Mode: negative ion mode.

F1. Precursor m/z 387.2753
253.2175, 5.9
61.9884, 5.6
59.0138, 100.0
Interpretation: Likely the lipid MG 16:1 (C19H36O4, [M+CH3COO]-). Collision energy 27.5.
Peak assignments: 253.2175 = C16H29O2- | 59.0138 = C2H3O2-

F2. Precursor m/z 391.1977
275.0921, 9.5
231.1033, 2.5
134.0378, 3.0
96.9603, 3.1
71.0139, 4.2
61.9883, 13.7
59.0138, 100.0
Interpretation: Small ions: 59.0138 C2H3O2-. Ranked ion formulas (unconfirmed): C19H27N4O5- 0.42. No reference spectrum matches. Collision energy 27.5.

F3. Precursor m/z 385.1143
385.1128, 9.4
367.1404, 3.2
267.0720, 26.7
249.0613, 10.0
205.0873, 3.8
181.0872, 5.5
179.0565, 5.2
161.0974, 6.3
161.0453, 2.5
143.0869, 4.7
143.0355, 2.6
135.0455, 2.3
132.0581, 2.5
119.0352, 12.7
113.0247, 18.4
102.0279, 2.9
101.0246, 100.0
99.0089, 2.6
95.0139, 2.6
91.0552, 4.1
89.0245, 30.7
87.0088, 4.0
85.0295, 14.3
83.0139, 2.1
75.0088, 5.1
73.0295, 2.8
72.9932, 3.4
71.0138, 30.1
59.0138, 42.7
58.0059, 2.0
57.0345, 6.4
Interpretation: Ranked ion formulas (unconfirmed): C17H21O10- 0.79. Top candidate: [M-H]- of C17H22O10. Assuming C17H21O10-: assigned ions: 267.0720 C9H15O9-, 249.0613 C9H13O8-, 181.0872 C10H13O3-, 179.0565 C6H11O6-, 161.0974 C11H13O-, 143.0869 C11H11-, 119.0352 C4H7O4-, 113.0247 C5H5O3-, 101.0246 C4H5O3-, 91.0552 C7H7-, 89.0245 C3H5O3-, 87.0088 C3H3O3-, 85.0295 C4H5O2-, 75.0088 C2H3O3-, 71.0138 C3H3O2-, 59.0138 C2H3O2-, 57.0345 C3H5O-. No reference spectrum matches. Collision energy 27.5.

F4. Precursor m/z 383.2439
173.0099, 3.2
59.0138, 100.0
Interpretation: C21H35O6-; most likely C21H36O6 as [M-H]-. No structure assigned. Collision energy 27.5.
Peak assignments: 59.0138 = C2H3O2-

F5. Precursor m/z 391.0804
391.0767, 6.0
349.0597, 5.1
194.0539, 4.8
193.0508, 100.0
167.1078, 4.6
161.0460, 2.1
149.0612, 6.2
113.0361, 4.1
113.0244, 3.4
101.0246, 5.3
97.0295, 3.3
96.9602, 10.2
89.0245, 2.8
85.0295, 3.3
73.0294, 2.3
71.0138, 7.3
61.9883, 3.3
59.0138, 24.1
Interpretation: Small ions: 101.0246 C4H5O3-, 71.0138 C3H3O2-, 59.0138 C2H3O2-. Ranked ion formulas (unconfirmed): C14H19N2O9S- 0.39. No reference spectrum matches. Collision energy 27.5.

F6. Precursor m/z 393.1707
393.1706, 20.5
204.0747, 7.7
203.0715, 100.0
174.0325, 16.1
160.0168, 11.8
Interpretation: Best ion formula, uncertain: C24H25O5-. Collision energy 27.5.
Peak assignments: 393.1706 = precursor | 203.0715 = C12H11O3- | 174.0325 = C10H6O3-•

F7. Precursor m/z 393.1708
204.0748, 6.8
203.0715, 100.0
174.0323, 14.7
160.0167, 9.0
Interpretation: Best ion formula, uncertain: C24H25O5-. Collision energy 27.5.
Peak assignments: 203.0715 = C12H11O3- | 174.0323 = C10H6O3-•

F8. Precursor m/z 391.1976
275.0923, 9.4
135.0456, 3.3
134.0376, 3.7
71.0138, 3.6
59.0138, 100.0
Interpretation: Ranked ion formulas (unconfirmed): C18H31O9- 0.80; C19H27N4O5- 0.19. Top candidate: [M+CH3COO]- of C16H28O7. Assuming C18H31O9-: main product ions: 275.0923 C15H15O5-, 59.0138 C2H3O2-. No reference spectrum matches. Collision energy 27.5.

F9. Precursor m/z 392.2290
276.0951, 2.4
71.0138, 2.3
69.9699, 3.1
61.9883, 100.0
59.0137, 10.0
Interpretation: Small ions: 59.0137 C2H3O2-. Ranked ion formulas (unconfirmed): C18H34NO8- 0.66. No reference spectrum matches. Collision energy 27.5.

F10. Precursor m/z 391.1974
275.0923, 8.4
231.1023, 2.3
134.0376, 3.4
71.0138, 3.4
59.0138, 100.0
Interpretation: Ranked ion formulas (unconfirmed): C18H31O9- 0.89. Top candidate: [M+CH3COO]- of C16H28O7. Assuming C18H31O9-: main product ions: 275.0923 C15H15O5-, 59.0138 C2H3O2-. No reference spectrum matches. Collision energy 27.5.

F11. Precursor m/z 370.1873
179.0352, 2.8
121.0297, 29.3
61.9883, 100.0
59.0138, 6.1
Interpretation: Ranked ion formulas (unconfirmed): C18H28NO7- 0.88. Assuming C18H28NO7-: peaks explained: 121.0297 C7H5O2-, 59.0138 C2H3O2-. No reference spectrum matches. Collision energy 27.5.

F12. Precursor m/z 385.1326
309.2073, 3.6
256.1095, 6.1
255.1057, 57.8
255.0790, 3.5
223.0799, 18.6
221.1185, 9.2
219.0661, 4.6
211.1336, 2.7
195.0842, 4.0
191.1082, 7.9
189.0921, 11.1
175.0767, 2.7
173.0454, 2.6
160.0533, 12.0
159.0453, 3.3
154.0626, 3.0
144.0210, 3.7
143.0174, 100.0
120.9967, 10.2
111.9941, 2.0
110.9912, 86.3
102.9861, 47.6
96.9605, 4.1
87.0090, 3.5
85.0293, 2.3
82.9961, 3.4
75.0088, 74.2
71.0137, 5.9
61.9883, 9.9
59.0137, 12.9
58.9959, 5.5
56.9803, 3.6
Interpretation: Neutral losses: C6H10O5 to 223.0799. Small ions: 75.0088 C2H3O3-, 71.0137 C3H3O2-, 59.0137 C2H3O2-. Ranked ion formulas (unconfirmed): C18H25O7S- 0.29. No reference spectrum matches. Collision energy 27.5.

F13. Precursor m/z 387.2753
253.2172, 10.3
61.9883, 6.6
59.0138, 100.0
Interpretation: Likely the lipid MG 16:1 (C19H36O4, [M+CH3COO]-). Collision energy 27.5.
Peak assignments: 253.2172 = C16H29O2- | 59.0138 = C2H3O2-

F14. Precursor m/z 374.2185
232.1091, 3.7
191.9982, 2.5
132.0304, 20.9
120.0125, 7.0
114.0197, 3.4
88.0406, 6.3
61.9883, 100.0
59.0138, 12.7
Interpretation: Ranked ion formulas (unconfirmed): C18H32NO7- 0.85. Assuming C18H32NO7-: fragments: 132.0304 C4H6NO4-, 88.0406 C3H6NO2-, 59.0138 C2H3O2-. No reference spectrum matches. Collision energy 27.5.

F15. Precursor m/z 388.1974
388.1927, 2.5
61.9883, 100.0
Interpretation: Ranked ion formulas (unconfirmed): C18H30NO8- 0.81. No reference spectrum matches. Collision energy 27.5.

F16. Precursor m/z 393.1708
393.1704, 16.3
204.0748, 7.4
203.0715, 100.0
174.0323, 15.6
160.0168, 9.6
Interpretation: Best ion formula, uncertain: C24H25O5-. Collision energy 27.5.
Peak assignments: 393.1704 = precursor | 203.0715 = C12H11O3- | 174.0323 = C10H6O3-•

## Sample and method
Species named by the depositors: Coriandrum sativum
Acquired on: Q Exactive
Dataset: Reference metabolome of Coriandrum sativum, several tissues, redundant spectra removed
